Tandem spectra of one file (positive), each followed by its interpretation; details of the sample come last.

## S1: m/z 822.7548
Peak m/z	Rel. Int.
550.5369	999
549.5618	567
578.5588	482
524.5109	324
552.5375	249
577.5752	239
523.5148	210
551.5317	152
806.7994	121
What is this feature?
Fragment formulas: 552.5375 C35H70NO3+, 549.5618 C37H73O2+. Tentative composition C51H100NO6+. Retention time: 70.1 min.

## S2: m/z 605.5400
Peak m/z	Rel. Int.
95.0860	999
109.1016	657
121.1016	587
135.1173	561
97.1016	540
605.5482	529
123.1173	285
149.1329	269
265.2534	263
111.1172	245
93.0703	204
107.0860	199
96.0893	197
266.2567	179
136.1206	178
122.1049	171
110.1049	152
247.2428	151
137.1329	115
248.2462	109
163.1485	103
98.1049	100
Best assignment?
Small ions: 135.1173 C10H15+, 121.1016 C9H13+, 109.1016 C8H13+, 97.1016 C7H13+, 95.0860 C7H11+. Tentative formulas, best first: C41H69N2O+, score 0.27. Retention time: 71.1 min.

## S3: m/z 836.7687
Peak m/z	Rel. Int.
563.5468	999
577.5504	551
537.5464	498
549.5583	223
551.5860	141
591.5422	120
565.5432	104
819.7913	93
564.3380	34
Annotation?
The ion is C52H102NO6+. This scan alone may not settle the call. Retention time: 70.4 min.

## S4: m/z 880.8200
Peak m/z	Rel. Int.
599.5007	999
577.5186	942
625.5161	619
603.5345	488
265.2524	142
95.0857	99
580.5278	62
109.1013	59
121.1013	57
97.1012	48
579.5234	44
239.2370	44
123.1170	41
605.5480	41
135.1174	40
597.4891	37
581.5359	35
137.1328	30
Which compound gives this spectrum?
Small ions: 121.1013 C9H13+, 109.1013 C8H13+, 95.0857 C7H11+. Retention time: 70.8 min.

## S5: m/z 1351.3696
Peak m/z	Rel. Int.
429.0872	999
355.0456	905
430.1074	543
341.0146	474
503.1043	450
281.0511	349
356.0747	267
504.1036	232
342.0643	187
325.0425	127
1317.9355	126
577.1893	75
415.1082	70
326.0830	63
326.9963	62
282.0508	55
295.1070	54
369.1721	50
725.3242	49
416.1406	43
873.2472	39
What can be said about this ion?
Reads as siloxane background ion. This scan alone may not settle the call. Retention time: 70.1 min.

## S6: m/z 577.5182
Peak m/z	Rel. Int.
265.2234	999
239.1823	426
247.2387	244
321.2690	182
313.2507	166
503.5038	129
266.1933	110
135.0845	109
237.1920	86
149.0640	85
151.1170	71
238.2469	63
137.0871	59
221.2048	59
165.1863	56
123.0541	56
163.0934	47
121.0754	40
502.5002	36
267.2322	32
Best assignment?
The ion is C37H69O4+. This scan alone may not settle the call. Retention time: 70.0 min.

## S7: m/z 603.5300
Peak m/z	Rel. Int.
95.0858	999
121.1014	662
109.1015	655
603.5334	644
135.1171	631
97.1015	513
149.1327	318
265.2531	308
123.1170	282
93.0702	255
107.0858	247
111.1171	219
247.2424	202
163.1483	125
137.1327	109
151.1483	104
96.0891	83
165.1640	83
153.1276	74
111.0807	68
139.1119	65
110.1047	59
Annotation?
Small ions: 135.1171 C10H15+, 121.1014 C9H13+, 109.1015 C8H13+, 97.1015 C7H13+, 95.0858 C7H11+. Retention time: 70.2 min.

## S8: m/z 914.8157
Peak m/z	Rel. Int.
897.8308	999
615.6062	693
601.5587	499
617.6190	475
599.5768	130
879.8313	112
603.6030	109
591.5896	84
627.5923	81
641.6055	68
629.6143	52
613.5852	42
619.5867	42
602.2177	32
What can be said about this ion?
Main product ions: 615.6062 C42H79O2+, 601.5587 C40H73O3+. Tentative composition C58H108NO6+. Retention time: 70.9 min.

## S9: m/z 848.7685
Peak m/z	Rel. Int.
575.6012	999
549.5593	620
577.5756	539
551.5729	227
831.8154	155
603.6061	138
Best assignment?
The ion is C53H102NO6+. This scan alone may not settle the call. Retention time: 70.2 min.

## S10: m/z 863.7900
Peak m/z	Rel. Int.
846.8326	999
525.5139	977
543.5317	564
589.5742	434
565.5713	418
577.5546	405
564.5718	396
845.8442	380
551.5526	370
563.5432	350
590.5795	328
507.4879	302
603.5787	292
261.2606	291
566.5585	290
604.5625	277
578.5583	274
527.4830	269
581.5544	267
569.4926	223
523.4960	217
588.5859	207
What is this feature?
Tentative composition C54H104NO6+. What was isolated is the M+1 isotope of that ion. Retention time: 69.9 min.

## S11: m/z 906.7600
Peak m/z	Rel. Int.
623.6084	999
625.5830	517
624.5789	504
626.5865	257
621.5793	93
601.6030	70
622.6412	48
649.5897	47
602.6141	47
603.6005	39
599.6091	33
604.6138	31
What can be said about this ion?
Tentative composition C58H100NO6+. This scan alone may not settle the call. Retention time: 70.4 min.

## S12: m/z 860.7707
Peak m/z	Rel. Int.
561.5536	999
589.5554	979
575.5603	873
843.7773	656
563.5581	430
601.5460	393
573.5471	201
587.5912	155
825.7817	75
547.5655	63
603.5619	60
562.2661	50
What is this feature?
Tentative composition C54H102NO6+. This scan alone may not settle the call. Retention time: 69.7 min.

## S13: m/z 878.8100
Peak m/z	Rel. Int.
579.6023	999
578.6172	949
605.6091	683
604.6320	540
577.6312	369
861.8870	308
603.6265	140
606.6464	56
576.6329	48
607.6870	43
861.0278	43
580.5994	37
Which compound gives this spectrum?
Tentative composition C55H106NO6+. What was isolated is the M+2 isotope of that ion. Retention time: 70.7 min.

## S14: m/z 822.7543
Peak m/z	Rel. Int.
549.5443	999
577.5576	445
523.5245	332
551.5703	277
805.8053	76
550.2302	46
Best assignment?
The ion is C51H100NO6+. This scan alone may not settle the call. Retention time: 70.2 min.

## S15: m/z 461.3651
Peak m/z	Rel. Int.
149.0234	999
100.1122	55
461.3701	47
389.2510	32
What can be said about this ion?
Ion C29H49O4+, likely [M+H]+ of C29H48O4; structure open. Likely class: Benzene and substituted derivatives. Retention time: 69.9 min.
Possible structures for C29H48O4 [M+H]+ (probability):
- 1-O-decyl 2-O-undecyl benzene-1,2-dicarboxylate, CCCCCCCCCCCOC(=O)c1ccccc1C(=O)OCCCCCCCCCC (0.16)
- 2-henicosoxycarbonylbenzoic acid, CCCCCCCCCCCCCCCCCCCCCOC(=O)c1ccccc1C(=O)O (0.10)
- 2-O-heptan-2-yl 1-O-tetradecyl benzene-1,2-dicarboxylate, CCCCCCCCCCCCCCOC(=O)c1ccccc1C(=O)OC(C)CCCCC (0.03)
- none of these (0.71)

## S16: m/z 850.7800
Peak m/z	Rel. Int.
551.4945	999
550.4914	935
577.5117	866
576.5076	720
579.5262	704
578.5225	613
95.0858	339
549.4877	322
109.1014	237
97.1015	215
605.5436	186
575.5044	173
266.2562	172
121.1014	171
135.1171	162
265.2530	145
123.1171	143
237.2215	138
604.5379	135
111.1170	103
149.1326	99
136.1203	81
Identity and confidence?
Tentative composition C53H102NO6+. What was isolated is the M+2 isotope of that ion. Retention time: 70.0 min.

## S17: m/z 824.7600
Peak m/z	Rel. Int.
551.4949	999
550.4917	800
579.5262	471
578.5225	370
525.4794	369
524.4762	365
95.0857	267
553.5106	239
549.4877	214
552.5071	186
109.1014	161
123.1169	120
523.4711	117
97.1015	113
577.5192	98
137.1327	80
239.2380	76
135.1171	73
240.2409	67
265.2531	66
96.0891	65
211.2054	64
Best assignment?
Small ions: 137.1327 C10H17+, 123.1169 C9H15+, 109.1014 C8H13+, 97.1015 C7H13+, 95.0857 C7H11+. Retention time: 70.0 min.

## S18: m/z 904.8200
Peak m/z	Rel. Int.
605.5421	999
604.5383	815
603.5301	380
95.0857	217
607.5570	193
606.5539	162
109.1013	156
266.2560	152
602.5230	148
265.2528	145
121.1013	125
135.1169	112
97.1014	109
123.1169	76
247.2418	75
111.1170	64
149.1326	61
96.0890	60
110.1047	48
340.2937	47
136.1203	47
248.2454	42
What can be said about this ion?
Tentative composition C57H108NO6+. What was isolated is the M+2 isotope of that ion. Retention time: 71.1 min.

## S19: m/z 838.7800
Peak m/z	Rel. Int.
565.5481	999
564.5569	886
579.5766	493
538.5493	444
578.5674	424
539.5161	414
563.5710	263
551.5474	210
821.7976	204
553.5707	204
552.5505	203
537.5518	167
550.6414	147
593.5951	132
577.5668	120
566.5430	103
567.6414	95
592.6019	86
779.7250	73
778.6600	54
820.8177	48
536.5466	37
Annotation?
Tentative composition C52H102NO6+. What was isolated is the M+2 isotope of that ion. Retention time: 70.6 min.

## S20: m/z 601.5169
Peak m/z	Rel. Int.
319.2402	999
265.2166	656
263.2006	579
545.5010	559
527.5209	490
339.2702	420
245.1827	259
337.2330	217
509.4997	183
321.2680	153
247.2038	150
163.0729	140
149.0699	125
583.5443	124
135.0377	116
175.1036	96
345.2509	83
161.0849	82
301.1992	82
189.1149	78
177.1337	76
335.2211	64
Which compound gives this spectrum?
Tentative composition C39H69O4+. This scan alone may not settle the call. Retention time: 70.5 min.

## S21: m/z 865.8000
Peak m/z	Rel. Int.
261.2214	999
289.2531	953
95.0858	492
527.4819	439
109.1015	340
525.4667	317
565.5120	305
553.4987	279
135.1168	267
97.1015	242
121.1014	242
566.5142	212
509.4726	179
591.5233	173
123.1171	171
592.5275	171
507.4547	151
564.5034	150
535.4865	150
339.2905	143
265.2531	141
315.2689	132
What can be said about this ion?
Small ions: 135.1168 C10H15+, 121.1014 C9H13+, 109.1015 C8H13+, 97.1015 C7H13+, 95.0858 C7H11+. Retention time: 70.6 min.

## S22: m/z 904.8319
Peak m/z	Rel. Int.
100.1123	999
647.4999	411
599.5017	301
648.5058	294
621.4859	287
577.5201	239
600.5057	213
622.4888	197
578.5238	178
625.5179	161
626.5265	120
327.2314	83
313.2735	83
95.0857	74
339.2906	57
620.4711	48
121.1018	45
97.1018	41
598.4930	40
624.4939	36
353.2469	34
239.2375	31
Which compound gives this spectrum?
Fragment formulas: 577.5201 C37H69O4+, 327.2314 C22H31O2+. The ion is C57H110NO6+. Retention time: 70.1 min.

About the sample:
Organism: Mus musculus
Instrument: LTQ Orbitrap Velos
Sample: time: 2 days; method: lipidomics LC-MS/MS positive mode, LTQ Orbitrap Velos; material: lung
Project: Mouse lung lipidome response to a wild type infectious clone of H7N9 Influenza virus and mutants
Keywords: omics, lipidomics, H7N9
